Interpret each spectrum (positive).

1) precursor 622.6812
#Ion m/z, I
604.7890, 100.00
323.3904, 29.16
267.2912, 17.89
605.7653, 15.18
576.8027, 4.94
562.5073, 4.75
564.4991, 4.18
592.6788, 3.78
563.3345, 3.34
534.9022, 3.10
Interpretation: Likely inorganic or metal-containing ion. Retention 79.1 min.

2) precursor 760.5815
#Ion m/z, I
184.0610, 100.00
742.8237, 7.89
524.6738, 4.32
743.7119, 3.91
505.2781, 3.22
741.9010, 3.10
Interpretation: Composition C42H83NO8P+; not identified further. Class: Glycerophospholipids. This scan alone may not settle the call. Retention 78.9 min.
Peak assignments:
  184.0610: C8H10NO4+

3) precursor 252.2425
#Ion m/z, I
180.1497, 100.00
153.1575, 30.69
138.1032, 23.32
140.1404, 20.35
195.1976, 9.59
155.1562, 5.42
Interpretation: C15H30N3+; most likely C15H29N3 as [M+H]+. No structure assigned. This scan alone may not settle the call. Retention 79.6 min.
Peak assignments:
  138.1032: C7H12N3+ loss of C8H18
  180.1497: C10H18N3+ loss of C5H12

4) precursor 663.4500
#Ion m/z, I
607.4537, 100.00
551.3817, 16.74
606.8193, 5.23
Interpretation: Composition C42H64O4P+; not identified further. This scan alone may not settle the call. Some main peaks are unassigned, so the spectrum may be mixed. Retention 79.2 min.

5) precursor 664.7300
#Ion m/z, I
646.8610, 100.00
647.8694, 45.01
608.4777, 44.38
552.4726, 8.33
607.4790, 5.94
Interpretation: Likely inorganic or metal-containing ion. This scan alone may not settle the call. Retention 79.2 min.

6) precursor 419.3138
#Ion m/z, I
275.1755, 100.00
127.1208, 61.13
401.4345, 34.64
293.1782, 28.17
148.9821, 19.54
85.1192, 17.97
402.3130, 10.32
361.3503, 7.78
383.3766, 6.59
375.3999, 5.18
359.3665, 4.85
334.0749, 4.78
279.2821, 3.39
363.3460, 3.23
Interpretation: Best ion formula, uncertain: C26H43O4+. This scan alone may not settle the call. Some main peaks are unassigned, so the spectrum may be mixed. Retention 79.5 min.

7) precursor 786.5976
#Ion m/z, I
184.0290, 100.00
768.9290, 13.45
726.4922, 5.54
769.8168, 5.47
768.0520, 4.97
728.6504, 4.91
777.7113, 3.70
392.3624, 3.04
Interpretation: Best ion formula, uncertain: C44H85NO8P+. Class: Glycerophospholipids. Retention 79.0 min.
Peak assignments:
  184.0290: C8H9O3P+•

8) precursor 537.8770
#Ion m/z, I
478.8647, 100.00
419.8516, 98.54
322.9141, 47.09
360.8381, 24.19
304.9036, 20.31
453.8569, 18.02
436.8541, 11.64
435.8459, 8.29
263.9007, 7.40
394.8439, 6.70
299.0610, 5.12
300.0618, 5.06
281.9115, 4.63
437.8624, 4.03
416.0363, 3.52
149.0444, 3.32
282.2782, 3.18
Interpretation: Likely inorganic or metal-containing ion. Retention 79.4 min.

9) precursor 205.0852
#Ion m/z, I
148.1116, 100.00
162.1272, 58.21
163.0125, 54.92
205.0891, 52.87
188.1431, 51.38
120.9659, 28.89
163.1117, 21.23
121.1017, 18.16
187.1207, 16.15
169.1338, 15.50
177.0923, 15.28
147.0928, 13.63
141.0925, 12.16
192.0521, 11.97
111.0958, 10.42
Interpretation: Best ion formula, uncertain: C12H13O3+. This scan alone may not settle the call. Retention 78.8 min.

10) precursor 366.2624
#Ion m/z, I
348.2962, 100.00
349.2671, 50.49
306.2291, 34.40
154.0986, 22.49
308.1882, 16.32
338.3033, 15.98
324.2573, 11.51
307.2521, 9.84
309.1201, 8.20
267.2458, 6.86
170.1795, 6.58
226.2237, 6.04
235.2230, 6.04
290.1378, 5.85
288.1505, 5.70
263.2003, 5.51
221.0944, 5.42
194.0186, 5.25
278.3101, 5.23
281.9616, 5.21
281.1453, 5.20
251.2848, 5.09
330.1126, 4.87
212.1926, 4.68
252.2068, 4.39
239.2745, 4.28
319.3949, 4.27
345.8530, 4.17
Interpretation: Best ion formula, uncertain: C21H36NO4+. Some main peaks are unassigned, so the spectrum may be mixed. Retention 79.2 min.

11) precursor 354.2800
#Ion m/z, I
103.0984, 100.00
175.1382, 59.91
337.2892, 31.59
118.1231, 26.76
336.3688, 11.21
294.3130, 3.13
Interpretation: Fragments with one fitting formula: 118.1231 C6H16NO+, 103.0984 C3H11N4+. Retention 79.3 min.

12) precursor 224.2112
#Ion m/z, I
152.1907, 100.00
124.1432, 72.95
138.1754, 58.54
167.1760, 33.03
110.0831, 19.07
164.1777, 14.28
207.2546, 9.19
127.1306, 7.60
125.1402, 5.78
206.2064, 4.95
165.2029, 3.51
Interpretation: Composition C13H26N3+; not identified further. This scan alone may not settle the call. Some main peaks are unassigned, so the spectrum may be mixed. Retention 78.9 min.

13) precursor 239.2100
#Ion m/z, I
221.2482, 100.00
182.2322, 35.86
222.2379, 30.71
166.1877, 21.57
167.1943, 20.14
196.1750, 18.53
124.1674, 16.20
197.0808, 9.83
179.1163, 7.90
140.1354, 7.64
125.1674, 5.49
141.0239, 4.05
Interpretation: Composition C14H27N2O+; not identified further. This scan alone may not settle the call. Some main peaks are unassigned, so the spectrum may be mixed. Retention 78.9 min.

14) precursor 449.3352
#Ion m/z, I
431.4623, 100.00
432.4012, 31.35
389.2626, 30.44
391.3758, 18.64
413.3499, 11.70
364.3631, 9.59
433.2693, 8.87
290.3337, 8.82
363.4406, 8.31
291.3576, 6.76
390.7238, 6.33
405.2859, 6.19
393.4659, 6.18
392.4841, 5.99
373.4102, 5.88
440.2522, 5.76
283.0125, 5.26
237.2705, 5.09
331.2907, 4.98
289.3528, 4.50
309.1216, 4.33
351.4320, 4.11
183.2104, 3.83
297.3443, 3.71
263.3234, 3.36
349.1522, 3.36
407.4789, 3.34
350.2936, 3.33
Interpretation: Best ion formula, uncertain: C26H45N2O4+. This scan alone may not settle the call. Some main peaks are unassigned, so the spectrum may be mixed. Retention 79.3 min.

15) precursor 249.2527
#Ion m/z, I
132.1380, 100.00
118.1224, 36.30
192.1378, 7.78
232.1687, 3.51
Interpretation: Fragments with one fitting formula: 132.1380 C7H18NO+, 118.1224 C6H16NO+. Retention 79.5 min.

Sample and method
Organism or sample type: Homo sapiens
Mass spectrometer: LTQ Orbitrap Velos
Study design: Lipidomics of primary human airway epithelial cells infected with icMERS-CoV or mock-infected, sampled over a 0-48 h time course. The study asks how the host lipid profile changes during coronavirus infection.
Time: 0 h
Treatment: mock infection
Method: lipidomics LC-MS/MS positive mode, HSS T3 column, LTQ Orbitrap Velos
Material: primary human airway epithelial cells
Study: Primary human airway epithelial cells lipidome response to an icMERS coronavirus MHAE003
